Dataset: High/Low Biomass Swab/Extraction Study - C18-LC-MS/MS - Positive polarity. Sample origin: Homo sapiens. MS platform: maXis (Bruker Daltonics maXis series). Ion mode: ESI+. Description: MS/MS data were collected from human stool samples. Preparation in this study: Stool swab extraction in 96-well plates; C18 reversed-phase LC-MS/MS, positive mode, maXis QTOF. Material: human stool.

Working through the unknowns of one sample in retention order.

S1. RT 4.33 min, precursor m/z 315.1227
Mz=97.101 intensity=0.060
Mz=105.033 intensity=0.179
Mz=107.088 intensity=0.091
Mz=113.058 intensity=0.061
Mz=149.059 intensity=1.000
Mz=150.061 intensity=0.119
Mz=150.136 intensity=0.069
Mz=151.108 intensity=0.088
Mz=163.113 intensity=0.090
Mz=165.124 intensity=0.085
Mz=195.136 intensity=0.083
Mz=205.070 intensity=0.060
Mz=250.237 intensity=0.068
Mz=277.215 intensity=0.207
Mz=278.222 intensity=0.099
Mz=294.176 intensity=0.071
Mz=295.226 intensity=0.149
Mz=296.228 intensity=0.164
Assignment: [M+H]+ of C18H18O5; a weak lead is Diethylene glycol dibenzoate, O=C(OCCOCCOC(=O)c1ccccc1)c1ccccc1 or something close to it. (p = 0.57).
Peak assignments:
  m/z 97.101 C7H13+
  m/z 105.033 C7H5O+
  m/z 113.058 C6H9O2+
  m/z 149.059 C9H9O2+
  m/z 163.113 C11H15O+
Structure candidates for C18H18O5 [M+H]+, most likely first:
  Diethylene glycol dibenzoate, O=C(OCCOCCOC(=O)c1ccccc1)c1ccccc1 0.43
  something else 0.57

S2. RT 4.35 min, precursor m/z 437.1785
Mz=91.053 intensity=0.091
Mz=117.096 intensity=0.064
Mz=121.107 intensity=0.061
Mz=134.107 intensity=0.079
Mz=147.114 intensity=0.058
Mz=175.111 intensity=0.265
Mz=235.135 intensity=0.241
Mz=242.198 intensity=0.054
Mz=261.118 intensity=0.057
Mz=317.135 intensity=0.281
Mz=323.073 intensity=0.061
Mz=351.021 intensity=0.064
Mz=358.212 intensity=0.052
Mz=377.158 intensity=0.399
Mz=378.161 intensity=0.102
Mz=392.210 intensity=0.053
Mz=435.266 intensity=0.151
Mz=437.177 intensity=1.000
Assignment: Best ion formula, uncertain: C20H30NaO9+. (p = 0.58).
Peak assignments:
  m/z 235.135 C14H19O3+
  m/z 317.135 C16H22NaO5+
  m/z 323.073 C13H16NaO8+
  m/z 377.158 C18H26NaO7+
  m/z 437.177 precursor

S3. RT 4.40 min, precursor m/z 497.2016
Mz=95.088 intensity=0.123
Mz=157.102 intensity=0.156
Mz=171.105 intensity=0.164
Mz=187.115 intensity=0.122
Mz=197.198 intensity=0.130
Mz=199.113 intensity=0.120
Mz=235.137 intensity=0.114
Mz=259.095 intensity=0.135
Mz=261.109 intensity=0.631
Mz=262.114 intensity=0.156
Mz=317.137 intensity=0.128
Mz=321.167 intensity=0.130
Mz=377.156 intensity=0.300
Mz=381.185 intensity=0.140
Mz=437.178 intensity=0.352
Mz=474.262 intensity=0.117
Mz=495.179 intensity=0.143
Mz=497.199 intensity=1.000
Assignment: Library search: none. No formula scored well. Mass differences fit C2H4O2 to 437.178, C6H8O6 to 321.167, C6H12O6 to 317.137. By mass alone: 157.102 C12H13+.

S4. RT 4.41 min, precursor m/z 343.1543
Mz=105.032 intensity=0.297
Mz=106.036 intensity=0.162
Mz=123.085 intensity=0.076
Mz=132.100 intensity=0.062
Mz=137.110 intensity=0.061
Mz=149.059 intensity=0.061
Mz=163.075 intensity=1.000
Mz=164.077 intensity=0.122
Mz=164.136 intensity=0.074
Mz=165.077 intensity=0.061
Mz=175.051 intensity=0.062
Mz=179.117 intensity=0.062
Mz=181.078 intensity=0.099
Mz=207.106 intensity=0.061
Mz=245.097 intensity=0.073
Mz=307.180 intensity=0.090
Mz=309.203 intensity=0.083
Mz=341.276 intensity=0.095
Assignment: Likely Di(propylene glycol) dibenzoate, CC(COCC(C)OC(=O)c1ccccc1)OC(=O)c1ccccc1 or a close isomer (C20H22O5, [M+H]+). (p = 0.74).
Peak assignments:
  m/z 105.032 C7H5O+
  m/z 149.059 C9H9O2+
  m/z 163.075 C10H11O2+
  m/z 165.077 C6H13O5+
  m/z 245.097 C18H13O+
Structure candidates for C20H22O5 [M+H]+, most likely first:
  Di(propylene glycol) dibenzoate, CC(COCC(C)OC(=O)c1ccccc1)OC(=O)c1ccccc1 0.43
  2-(2-benzoyloxypropoxy)propyl benzoate, CC(COC(=O)c1ccccc1)OCC(C)OC(=O)c1ccccc1 0.06
  3-(3-benzoyloxypropoxy)propyl benzoate, O=C(OCCCOCCCOC(=O)c1ccccc1)c1ccccc1 0.05
  something else 0.46

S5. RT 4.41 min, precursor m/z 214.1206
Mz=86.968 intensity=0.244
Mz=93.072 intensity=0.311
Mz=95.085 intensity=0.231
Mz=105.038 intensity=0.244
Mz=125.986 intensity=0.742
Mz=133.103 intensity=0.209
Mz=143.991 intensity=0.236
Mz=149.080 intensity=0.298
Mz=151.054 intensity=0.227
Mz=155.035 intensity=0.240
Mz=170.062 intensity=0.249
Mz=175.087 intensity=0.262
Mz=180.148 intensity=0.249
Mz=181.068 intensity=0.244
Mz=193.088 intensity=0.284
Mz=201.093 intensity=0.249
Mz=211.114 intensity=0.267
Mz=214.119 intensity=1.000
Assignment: Best ion formula, uncertain: C12H17NNaO+. This ion alone may not settle the call. Much of the strong signal is not assigned to this ion.

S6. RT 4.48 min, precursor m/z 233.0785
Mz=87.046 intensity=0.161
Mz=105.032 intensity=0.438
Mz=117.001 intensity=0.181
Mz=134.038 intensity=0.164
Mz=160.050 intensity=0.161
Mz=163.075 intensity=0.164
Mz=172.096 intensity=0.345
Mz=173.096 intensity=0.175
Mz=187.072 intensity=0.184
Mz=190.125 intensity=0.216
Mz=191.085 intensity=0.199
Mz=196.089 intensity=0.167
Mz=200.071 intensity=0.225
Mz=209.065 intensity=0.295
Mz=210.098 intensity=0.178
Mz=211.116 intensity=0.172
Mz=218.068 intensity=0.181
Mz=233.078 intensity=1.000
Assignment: Best ion formula, uncertain: C11H14NaO4+. This ion alone may not settle the call. Much of the strong signal is not assigned to this ion.

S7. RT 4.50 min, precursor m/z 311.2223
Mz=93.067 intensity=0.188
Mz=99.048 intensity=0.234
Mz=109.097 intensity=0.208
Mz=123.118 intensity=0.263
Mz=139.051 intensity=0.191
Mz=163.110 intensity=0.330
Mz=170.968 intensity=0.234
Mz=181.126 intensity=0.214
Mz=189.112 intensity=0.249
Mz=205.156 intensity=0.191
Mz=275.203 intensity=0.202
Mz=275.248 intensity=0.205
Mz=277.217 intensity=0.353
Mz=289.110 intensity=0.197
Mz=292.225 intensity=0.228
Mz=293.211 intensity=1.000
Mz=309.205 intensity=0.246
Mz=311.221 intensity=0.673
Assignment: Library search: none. No formula scored well. Mass differences fit H2O to 293.211, 2 H2O to 275.203. By mass alone: 123.118 C9H15+.

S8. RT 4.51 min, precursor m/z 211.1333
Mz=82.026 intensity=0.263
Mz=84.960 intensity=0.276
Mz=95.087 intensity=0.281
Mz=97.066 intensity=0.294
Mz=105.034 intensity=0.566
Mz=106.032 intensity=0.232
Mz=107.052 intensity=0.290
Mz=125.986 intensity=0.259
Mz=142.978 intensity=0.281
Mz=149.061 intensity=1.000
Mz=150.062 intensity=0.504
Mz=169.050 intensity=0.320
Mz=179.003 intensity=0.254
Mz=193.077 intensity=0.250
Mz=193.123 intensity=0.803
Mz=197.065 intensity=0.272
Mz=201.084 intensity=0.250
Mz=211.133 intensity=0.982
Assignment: The ion is C12H19O3+. Much of the strong signal is not assigned to this ion.
